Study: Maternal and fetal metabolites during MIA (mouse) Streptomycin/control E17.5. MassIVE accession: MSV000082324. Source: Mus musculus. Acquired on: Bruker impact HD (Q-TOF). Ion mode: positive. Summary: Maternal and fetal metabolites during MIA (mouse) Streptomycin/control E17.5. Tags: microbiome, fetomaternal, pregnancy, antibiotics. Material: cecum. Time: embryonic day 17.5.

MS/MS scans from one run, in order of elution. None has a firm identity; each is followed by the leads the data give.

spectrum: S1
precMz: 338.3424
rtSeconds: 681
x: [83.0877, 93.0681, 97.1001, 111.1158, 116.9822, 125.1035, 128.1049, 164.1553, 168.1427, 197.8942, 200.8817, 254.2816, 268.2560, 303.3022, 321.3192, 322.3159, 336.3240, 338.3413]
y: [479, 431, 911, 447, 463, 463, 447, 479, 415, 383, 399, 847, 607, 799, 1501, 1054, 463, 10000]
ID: Composition C22H44NO+; not identified further. This scan alone may not settle the call.

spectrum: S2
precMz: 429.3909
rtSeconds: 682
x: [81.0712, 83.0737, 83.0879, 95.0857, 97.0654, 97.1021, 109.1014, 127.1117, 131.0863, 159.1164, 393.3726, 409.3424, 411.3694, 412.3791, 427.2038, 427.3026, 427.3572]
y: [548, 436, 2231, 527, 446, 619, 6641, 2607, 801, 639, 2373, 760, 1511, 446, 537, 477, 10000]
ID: Small ions: 159.1164 C12H15+, 127.1117 C8H15O+, 109.1014 C8H13+, 95.0857 C7H11+.

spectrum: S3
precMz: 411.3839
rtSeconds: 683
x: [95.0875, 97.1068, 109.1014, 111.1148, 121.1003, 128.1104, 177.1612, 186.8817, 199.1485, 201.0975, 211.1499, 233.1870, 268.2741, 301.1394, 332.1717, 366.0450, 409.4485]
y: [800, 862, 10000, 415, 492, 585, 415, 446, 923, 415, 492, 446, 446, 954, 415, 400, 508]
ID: Best ion formula, uncertain: C26H51O3+. This scan alone may not settle the call. (p = 0.78).
Fragment ions: 121.1003 = C9H13+ | 109.1014 = C8H13+

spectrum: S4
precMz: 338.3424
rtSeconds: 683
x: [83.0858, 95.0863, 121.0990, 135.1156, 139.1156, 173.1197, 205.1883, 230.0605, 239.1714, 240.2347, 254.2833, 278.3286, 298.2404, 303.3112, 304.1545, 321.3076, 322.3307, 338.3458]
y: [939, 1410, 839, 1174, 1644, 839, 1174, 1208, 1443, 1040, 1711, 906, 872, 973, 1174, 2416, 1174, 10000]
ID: Small ions: 83.0858 C6H11+.

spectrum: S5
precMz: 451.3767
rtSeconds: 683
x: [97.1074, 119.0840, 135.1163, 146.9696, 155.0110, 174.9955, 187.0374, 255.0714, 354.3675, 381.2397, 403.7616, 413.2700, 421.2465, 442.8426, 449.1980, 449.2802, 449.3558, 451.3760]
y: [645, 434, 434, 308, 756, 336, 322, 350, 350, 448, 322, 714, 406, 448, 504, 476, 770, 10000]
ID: Best ion formula, uncertain: C26H52NaO4+. Another ion of the same compound would help confirm this.

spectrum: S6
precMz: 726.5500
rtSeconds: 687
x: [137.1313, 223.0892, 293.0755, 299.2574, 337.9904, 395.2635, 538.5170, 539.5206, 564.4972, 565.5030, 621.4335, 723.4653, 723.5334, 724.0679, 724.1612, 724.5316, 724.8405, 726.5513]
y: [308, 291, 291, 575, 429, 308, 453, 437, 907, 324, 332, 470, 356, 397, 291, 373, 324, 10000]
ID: Best ion formula, uncertain: C39H77NNaO9+. Another ion of the same compound would help confirm this.

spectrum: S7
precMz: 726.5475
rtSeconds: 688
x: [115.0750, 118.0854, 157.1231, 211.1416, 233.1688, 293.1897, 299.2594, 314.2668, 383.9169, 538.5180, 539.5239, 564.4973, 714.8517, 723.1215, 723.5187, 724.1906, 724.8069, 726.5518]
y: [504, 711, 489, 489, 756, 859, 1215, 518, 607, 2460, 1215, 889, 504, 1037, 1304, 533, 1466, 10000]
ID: Composition C39H77NNaO9+; not identified further. Another ion of the same compound would help confirm this.

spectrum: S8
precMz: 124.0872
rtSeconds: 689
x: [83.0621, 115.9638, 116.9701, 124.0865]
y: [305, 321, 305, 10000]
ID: Composition C6H10N3+; not identified further. This scan alone may not settle the call.

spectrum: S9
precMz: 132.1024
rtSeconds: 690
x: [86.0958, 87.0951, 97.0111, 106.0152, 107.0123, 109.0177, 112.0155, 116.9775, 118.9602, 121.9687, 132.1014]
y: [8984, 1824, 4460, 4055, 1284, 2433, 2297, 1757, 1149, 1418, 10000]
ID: Likely formula C6H13NO2 ([M+H]+, ion C6H14NO2+).

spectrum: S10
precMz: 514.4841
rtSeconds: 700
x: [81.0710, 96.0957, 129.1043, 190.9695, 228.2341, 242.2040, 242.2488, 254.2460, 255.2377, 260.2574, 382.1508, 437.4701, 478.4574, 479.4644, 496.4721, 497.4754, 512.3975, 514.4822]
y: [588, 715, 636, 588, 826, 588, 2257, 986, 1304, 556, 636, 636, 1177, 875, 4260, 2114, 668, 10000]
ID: Best ion formula, uncertain: C31H64NO4+.

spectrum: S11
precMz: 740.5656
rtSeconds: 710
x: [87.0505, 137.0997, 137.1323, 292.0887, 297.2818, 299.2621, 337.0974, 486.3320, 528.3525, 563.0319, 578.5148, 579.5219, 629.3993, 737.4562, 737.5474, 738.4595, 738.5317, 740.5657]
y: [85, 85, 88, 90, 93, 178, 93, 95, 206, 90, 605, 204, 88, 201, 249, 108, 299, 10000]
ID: Neutral losses: C6H10O5 to 578.5148. Small ions: 137.1323 C10H17+.

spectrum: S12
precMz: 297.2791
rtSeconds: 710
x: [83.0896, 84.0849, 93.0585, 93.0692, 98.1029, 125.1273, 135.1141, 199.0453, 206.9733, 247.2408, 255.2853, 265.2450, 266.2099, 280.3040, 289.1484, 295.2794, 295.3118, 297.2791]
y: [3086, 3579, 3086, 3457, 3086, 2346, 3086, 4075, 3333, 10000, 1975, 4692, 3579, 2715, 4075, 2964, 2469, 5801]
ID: Best ion formula, uncertain: C19H37O2+. Some main peaks are unassigned, so the spectrum may be mixed.

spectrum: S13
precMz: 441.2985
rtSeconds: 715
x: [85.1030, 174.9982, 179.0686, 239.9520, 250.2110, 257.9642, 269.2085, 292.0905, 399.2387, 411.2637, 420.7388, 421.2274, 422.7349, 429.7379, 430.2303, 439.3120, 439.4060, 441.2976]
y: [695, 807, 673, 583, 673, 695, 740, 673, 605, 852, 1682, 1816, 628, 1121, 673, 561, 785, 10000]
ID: Best ion formula, uncertain: C26H42NaO4+. This scan alone may not settle the call.

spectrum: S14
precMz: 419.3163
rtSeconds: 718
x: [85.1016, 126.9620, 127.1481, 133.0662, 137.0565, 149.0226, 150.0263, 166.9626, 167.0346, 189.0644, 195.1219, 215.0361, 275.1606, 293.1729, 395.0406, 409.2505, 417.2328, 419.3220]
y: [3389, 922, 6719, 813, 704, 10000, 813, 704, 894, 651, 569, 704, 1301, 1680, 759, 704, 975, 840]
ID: Composition C26H43O4+; not identified further. Likely class: Benzene and substituted derivatives. This scan alone may not settle the call. (p = 0.97).
Fragment ions: 167.0346 = C8H7O4+ | 149.0226 = C8H5O3+ | 127.1481 = C9H19+ | 85.1016 = C6H13+
Candidates for C26H42O4 [M+H]+, with the chance of each: 0.24 Diisononyl phthalate, CC(C)CCCCCCOC(=O)c1ccccc1C(=O)OCCCCCCC(C)C | 0.06 bis(4,5-dimethylheptyl) benzene-1,2-dicarboxylate, CCC(C)C(C)CCCOC(=O)c1ccccc1C(=O)OCCCC(C)C(C)CC | 0.04 Octyl decyl phthalate, CCCCCCCCCCOC(=O)c1ccccc1C(=O)OCCCCCCCC | 0.04 Bis(3,5,5-trimethylhexyl) phthalate, CC(CCOC(=O)c1ccccc1C(=O)OCCC(C)CC(C)(C)C)CC(C)(C)C | 0.04 bis(3,4,4-trimethylhexyl) benzene-1,2-dicarboxylate, CCC(C)(C)C(C)CCOC(=O)c1ccccc1C(=O)OCCC(C)C(C)(C)CC | 0.58 not listed

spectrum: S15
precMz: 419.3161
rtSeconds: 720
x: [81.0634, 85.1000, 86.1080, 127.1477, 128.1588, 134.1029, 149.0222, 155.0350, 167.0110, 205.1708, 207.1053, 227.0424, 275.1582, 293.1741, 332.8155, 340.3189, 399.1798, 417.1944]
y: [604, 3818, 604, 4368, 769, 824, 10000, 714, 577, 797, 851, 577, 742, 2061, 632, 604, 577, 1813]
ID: Composition C26H43O4+; not identified further. This scan alone may not settle the call.

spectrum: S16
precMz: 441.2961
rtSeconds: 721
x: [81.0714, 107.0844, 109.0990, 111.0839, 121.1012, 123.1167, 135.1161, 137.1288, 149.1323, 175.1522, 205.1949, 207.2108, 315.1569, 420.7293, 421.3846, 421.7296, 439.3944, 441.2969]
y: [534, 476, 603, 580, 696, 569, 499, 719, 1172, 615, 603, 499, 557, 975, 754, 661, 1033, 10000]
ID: Best ion formula, uncertain: C26H42NaO4+. Another ion of the same compound would help confirm this.

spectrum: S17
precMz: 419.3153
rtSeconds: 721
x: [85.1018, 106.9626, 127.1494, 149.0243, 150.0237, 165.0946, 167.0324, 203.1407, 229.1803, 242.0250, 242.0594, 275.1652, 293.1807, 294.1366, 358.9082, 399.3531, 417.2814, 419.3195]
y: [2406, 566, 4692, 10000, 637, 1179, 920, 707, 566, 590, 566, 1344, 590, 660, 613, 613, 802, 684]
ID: Composition C26H43O4+; not identified further. Likely class: Benzene and substituted derivatives. This scan alone may not settle the call. (p = 0.95).
Fragment ions: 419.3195 = C26H43O4+ (precursor) | 275.1652 = C17H23O3+ (C9H20O lost) | 229.1803 = C13H25O3+ (C13H18O lost) | 149.0243 = C8H5O3+ | 85.1018 = C6H13+
Candidates for C26H42O4 [M+H]+, with the chance of each: 0.23 Diisononyl phthalate, CC(C)CCCCCCOC(=O)c1ccccc1C(=O)OCCCCCCC(C)C | 0.03 Dinonyl phthalate, CCCCCCCCCOC(=O)c1ccccc1C(=O)OCCCCCCCCC | 0.03 Bis(3,5,5-trimethylhexyl) phthalate, CC(CCOC(=O)c1ccccc1C(=O)OCCC(C)CC(C)(C)C)CC(C)(C)C | 0.71 not listed

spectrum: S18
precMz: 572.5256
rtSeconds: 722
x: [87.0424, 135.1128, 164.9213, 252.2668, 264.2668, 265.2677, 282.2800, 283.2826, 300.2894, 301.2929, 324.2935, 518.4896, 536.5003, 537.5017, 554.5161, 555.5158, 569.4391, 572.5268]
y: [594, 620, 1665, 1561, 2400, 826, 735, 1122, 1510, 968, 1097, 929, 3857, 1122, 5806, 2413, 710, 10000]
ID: Best ion formula, uncertain: C34H70NO5+.

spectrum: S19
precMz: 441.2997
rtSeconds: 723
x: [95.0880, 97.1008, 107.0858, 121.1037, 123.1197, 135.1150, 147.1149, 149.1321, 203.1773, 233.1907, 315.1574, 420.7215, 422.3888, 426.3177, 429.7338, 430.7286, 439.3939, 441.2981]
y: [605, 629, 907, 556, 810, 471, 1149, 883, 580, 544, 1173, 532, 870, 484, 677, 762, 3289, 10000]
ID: Best ion formula, uncertain: C28H41O4+.

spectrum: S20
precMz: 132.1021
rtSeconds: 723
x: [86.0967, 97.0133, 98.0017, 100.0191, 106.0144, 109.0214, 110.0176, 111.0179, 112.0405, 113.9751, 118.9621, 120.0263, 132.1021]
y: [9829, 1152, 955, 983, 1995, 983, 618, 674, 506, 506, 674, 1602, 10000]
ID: [M+H]+ of C6H13NO2; a weak lead is Leucine, CC(C)CC(N)C(=O)O or something close to it. Likely class: Carboxylic acids and derivatives. (p = 0.59).
Fragment ions: 132.1021 = C6H14NO2+ (precursor) | 86.0967 = C5H12N+ (CH2O2 lost)
Candidates for C6H13NO2 [M+H]+, with the chance of each: 0.59 Leucine, CC(C)CC(N)C(=O)O | 0.08 Isoleucine, CCC(C)C(N)C(=O)O | 0.33 not listed

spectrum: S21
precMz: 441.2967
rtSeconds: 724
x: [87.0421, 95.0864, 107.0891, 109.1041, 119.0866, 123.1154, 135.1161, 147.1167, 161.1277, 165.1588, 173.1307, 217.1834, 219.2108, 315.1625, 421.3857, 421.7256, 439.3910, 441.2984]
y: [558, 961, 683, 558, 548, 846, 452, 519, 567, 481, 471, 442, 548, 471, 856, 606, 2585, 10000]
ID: Best ion formula, uncertain: C26H42NaO4+.

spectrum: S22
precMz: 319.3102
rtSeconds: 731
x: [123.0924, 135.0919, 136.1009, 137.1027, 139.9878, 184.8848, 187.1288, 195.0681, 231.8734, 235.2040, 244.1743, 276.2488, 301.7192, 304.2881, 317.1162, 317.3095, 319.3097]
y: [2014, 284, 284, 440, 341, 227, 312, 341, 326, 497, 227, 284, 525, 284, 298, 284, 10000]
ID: Best ion formula, uncertain: C21H39N2+.

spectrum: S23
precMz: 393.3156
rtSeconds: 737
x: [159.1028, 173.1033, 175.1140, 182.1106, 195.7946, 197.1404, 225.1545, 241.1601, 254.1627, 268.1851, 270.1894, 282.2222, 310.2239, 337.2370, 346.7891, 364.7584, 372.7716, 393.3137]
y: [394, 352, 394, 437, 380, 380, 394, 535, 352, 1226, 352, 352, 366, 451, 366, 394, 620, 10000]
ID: Best ion formula, uncertain: C28H41O+. This scan alone may not settle the call.

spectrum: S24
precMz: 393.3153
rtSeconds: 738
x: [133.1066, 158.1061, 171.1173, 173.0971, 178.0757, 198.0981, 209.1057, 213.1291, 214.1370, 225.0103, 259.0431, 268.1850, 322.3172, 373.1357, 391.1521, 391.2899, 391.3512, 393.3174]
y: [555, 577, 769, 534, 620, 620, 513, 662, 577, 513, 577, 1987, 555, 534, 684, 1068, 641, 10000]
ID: Best ion formula, uncertain: C28H41O+. This scan alone may not settle the call.

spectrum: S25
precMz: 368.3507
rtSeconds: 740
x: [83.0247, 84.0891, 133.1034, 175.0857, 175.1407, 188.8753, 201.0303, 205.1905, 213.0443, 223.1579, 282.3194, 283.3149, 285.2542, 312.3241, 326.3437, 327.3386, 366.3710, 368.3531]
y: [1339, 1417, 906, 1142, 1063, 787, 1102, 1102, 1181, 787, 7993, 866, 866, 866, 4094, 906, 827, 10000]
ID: Best ion formula, uncertain: C23H46NO2+. This scan alone may not settle the call.
